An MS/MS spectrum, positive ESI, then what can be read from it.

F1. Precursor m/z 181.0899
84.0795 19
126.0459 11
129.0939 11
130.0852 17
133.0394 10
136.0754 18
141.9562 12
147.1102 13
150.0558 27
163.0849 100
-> Formula: undetermined. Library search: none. RT 0.6 min.

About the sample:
Organism: Homo sapiens
MS platform: maXis
Study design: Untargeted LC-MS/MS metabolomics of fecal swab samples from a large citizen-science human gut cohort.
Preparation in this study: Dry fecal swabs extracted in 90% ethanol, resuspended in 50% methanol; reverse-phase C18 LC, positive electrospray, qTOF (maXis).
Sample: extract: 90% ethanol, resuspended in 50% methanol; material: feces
Study: AmericanGut3K dataset
Keywords: Fecal
